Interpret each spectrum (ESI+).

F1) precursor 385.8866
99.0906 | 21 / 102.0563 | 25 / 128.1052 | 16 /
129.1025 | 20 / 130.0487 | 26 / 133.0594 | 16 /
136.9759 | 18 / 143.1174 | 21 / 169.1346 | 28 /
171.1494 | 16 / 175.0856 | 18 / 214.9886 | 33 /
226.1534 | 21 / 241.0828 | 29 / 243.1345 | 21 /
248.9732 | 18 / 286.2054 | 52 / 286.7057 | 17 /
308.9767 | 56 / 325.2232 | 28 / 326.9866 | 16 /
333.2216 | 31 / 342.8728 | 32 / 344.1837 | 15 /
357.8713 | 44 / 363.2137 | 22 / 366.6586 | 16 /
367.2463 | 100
By mass alone: 169.1346 C9H17N2O+, 99.0906 C5H11N2+. No formula scored well. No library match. tR 3.6 min.

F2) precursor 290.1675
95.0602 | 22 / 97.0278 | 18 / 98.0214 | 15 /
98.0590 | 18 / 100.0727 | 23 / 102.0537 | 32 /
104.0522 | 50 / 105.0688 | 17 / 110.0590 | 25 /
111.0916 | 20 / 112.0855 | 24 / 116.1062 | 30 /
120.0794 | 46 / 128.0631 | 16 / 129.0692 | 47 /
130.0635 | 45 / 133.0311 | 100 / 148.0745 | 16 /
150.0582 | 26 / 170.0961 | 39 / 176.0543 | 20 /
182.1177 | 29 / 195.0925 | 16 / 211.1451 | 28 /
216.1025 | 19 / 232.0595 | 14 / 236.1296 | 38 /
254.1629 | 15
By mass alone: 111.0916 C6H11N2+, 102.0537 C4H8NO2+. No formula scored well. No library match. tR 3.8 min.

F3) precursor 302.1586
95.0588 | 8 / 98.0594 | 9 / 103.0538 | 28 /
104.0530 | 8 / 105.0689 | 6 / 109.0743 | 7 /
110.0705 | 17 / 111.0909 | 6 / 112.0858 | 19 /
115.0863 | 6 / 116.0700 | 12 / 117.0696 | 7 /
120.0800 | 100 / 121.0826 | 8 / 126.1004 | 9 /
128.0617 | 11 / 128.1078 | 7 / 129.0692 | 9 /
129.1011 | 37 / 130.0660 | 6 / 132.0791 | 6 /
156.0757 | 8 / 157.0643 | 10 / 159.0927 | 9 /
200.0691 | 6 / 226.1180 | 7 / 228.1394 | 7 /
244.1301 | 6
By mass alone: 128.1078 C7H14NO+, 116.0700 C5H10NO2+, 115.0863 C5H11N2O+. Formula candidates: C15H20N5O2+ (92% of fragment height). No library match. tR 3.8 min.

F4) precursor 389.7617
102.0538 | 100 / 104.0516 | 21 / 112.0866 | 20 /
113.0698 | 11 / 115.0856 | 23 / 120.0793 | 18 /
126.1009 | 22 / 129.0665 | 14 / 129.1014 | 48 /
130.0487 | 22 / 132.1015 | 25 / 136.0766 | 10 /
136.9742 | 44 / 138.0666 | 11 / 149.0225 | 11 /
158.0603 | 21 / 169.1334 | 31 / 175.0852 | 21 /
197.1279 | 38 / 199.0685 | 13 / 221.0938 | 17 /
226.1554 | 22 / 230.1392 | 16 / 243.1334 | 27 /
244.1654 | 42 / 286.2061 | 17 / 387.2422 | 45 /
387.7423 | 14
By mass alone: 115.0856 C5H11N2O+, 102.0538 C4H8NO2+. No formula scored well. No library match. tR 3.7 min.

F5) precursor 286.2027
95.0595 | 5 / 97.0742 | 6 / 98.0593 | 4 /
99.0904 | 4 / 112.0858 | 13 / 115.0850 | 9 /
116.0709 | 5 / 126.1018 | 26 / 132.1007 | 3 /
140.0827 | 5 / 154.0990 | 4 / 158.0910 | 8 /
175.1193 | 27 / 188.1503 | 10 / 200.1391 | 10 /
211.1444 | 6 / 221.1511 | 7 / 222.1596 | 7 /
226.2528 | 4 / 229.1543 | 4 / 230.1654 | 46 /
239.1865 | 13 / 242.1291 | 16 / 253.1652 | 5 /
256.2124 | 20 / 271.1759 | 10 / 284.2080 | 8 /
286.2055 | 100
By mass alone: 116.0709 C5H10NO2+, 99.0904 C5H11N2+. No formula scored well. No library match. tR 2.7 min.

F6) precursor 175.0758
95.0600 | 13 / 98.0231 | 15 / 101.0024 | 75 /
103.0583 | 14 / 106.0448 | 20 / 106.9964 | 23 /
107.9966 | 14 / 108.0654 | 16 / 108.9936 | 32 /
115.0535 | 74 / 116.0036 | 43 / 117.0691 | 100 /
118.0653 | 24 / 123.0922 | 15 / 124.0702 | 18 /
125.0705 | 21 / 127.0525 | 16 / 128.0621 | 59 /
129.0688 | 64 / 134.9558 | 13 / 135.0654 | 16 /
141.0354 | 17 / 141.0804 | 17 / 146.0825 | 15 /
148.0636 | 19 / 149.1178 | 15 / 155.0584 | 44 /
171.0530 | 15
Tentative composition C11H11O2+. A better scan would help confirm this. Much of the strong signal is not assigned to this ion. tR 3.5 min.

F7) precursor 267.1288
95.0590 | 25 / 96.0434 | 29 <C5H6NO+> / 96.0804 | 45 <C6H10N+> /
97.0275 | 23 <C5H5O2+> / 97.0754 | 27 <C5H9N2+> / 100.0745 | 31 <C5H10NO+> /
107.0483 | 42 <C7H7O+> / 110.0699 | 45 / 112.0853 | 57 /
120.0794 | 100 / 126.1002 | 51 / 129.1018 | 24 <C6H13N2O+> /
130.0638 | 46 / 131.0470 | 24 / 133.0301 | 31 /
137.1054 | 26 / 138.0662 | 31 / 145.0747 | 24 /
148.1071 | 24 <C8H15NNa+> / 149.1065 | 36 <C9H13N2+> / 152.0694 | 53 <C8H10NO2+> /
160.0986 | 26 / 164.1069 | 28 <C10H14NO+> / 175.1189 | 27 <C9H16N2Na+> /
186.1102 | 46 / 196.0937 | 56 / 205.1350 | 36 /
267.1290 | 28 <C11H20N2NaO4+ precursor>
Tentative composition C11H20N2NaO4+. This ion alone may not settle the call. tR 3.7 min.

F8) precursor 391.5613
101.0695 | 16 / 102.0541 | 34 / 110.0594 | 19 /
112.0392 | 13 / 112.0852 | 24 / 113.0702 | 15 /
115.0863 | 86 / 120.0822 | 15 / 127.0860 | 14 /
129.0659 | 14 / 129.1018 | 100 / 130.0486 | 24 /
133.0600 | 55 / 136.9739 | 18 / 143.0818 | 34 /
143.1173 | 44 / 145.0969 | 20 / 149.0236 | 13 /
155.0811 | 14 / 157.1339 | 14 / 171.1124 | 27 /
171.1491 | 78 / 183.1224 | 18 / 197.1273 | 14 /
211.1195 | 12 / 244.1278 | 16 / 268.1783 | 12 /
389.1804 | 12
By mass alone: 115.0863 C5H11N2O+, 112.0392 C5H6NO2+, 102.0541 C4H8NO2+, 101.0695 C4H9N2O+. No formula scored well. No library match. tR 3.6 min.

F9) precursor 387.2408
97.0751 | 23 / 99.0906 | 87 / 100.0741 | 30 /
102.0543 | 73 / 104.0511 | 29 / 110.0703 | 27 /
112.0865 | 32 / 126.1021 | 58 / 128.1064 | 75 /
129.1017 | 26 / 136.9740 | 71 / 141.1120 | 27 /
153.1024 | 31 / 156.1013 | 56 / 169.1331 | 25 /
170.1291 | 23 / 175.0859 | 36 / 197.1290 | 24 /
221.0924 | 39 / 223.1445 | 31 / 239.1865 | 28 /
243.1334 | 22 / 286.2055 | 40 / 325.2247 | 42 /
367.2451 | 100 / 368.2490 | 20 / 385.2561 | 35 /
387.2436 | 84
By mass alone: 102.0543 C4H8NO2+, 99.0906 C5H11N2+. No formula scored well. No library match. tR 3.8 min.

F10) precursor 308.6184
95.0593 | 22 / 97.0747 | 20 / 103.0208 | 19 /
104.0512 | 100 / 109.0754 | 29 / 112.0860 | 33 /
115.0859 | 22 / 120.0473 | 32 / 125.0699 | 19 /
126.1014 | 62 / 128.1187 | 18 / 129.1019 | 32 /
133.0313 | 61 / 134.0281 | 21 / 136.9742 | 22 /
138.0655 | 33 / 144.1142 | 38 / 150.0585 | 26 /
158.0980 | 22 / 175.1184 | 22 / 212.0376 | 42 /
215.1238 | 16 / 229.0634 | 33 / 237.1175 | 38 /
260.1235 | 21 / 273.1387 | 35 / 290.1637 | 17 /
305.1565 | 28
No formula scored well. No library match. tR 3.4 min.

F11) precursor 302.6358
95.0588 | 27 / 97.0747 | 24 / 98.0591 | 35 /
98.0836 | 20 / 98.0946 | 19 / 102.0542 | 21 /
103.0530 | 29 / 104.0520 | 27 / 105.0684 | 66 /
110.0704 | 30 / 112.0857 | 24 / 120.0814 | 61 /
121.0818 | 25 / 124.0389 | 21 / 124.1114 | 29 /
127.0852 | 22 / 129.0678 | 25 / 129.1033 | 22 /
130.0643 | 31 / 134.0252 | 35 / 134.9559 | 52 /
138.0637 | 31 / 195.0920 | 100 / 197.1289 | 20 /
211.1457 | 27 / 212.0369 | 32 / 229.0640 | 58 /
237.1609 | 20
By mass alone: 102.0542 C4H8NO2+, 98.0946 C6H12N+. No formula scored well. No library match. tR 3.4 min.

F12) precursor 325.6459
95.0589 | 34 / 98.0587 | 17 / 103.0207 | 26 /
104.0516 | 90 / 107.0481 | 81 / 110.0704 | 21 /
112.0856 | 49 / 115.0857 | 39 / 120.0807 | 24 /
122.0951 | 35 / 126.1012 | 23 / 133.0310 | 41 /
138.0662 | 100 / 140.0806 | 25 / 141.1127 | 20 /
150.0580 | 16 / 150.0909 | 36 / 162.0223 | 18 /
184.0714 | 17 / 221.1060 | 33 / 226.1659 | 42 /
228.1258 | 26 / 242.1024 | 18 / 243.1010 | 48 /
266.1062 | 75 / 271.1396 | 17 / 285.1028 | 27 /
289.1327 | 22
By mass alone: 115.0857 C5H11N2O+. No formula scored well. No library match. tR 3.4 min.

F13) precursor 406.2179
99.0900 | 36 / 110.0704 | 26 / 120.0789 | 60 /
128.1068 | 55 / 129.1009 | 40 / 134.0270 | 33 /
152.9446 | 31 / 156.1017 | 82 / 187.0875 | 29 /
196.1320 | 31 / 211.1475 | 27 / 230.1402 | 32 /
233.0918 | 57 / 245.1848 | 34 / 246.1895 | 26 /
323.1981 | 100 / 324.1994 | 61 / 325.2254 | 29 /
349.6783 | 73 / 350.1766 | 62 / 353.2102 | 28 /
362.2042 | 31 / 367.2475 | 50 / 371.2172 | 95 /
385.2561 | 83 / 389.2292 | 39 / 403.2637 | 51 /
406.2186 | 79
By mass alone: 99.0900 C5H11N2+. No formula scored well. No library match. tR 3.7 min.

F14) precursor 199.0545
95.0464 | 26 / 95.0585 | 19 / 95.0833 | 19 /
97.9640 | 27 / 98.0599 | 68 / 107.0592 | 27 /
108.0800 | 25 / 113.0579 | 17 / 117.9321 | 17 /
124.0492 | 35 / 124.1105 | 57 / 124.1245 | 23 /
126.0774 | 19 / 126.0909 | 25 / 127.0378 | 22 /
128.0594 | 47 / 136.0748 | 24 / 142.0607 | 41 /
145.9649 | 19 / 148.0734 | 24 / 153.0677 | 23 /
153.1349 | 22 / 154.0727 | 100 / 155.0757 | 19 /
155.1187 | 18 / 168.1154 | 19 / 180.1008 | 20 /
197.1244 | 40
No formula scored well. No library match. tR 1.9 min.

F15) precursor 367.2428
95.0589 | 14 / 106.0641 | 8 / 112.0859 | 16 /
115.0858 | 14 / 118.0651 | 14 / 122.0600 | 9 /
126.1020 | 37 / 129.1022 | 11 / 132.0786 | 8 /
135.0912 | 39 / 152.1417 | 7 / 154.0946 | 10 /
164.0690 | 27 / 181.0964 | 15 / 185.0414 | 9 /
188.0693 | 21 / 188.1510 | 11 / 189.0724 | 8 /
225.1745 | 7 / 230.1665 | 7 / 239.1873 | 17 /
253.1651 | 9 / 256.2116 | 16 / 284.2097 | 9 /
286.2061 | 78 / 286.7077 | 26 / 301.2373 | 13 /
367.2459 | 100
By mass alone: 115.0858 C5H11N2O+. Formula candidates: C17H31N6O3+ (94% of fragment height). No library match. tR 2.0 min.

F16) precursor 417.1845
98.0952 | 10 <C6H12N+> / 111.0066 | 18 <C5H3O3+> / 116.1063 | 12 <C6H14NO+> /
123.0433 | 10 <C7H7O2+> / 127.0384 | 16 <C6H7O3+> / 136.1116 | 31 <C9H14N+> /
137.0953 | 11 <C9H13O+> / 140.1064 | 31 <C8H14NO+> / 150.0546 | 19 <C8H8NO2+> /
151.0386 | 26 <C8H7O3+> / 158.0447 | 12 <C6H8NO4+> / 164.1072 | 11 <C10H14NO+> /
165.0911 | 33 <C10H13O2+> / 175.0710 | 10 <C6H11N2O4+> / 176.0555 | 11 <C6H10NO5+> /
182.1173 | 40 <C10H16NO2+> / 206.1174 | 100 <C12H16NO2+> / 207.1016 | 89 <C12H15O3+> /
208.1049 | 10 / 224.1281 | 98 <C12H18NO3+> / 225.1309 | 13 /
242.1389 | 51 <C12H20NO4+> / 282.1338 | 23 <C14H20NO5+> / 364.1395 | 24 <C18H22NO7+> /
381.1658 | 20 <C18H25N2O7+> / 399.1768 | 24 <C18H27N2O8+> / 400.1613 | 18 <C18H26NO9+> /
417.1871 | 83 <C18H29N2O9+ precursor>
Tentative composition C18H29N2O9+. tR 3.6 min.

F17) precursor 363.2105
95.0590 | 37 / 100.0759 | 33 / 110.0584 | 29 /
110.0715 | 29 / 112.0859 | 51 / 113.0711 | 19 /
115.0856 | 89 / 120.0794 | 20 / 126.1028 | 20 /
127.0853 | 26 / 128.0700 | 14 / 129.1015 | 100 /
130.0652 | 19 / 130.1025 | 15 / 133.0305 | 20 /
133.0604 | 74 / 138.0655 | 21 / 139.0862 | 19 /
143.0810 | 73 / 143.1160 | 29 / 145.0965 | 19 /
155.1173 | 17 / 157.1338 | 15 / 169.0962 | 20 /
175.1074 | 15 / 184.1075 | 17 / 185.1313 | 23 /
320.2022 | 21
Mass differences fit HNCO to 320.2022. By mass alone: 115.0856 C5H11N2O+, 113.0711 C5H9N2O+. Formula candidates: C16H31N2O7+ (96% of fragment height). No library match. tR 3.6 min.

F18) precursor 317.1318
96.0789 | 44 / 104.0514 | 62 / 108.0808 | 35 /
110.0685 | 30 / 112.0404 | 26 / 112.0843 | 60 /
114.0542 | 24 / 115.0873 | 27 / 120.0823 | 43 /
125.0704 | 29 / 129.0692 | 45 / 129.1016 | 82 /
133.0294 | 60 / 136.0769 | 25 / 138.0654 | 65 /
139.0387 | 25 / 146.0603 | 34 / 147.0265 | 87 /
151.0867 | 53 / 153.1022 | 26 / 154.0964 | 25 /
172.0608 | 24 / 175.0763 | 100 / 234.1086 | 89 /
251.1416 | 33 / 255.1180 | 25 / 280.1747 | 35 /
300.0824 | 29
Mass differences fit C8H13NO5 to 114.0542. By mass alone: 115.0873 C5H11N2O+, 112.0404 C5H6NO2+, 108.0808 C7H10N+. No formula scored well. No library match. tR 3.4 min.

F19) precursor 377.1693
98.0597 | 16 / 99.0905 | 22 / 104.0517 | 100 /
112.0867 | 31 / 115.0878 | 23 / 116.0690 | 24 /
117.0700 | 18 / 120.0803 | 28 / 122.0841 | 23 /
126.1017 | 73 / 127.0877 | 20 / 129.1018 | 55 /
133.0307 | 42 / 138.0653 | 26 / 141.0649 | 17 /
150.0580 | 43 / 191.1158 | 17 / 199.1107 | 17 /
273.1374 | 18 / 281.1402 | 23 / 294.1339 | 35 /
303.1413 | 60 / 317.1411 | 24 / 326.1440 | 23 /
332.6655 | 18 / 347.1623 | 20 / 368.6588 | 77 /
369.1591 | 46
By mass alone: 127.0877 C6H11N2O+, 116.0690 C5H10NO2+, 115.0878 C5H11N2O+, 99.0905 C5H11N2+. No formula scored well. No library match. tR 3.9 min.

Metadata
Source: Photorhabdus or Xenorhabdus
Acquired on: impact
Study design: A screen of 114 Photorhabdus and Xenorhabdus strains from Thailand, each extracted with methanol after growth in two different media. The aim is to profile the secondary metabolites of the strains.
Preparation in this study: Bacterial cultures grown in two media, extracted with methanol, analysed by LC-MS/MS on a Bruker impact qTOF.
Method: Bruker impact qTOF LC-MS/MS
Extract: methanol
Material: bacterial culture extract
Study: PhotoXeno Thai screen
MassIVE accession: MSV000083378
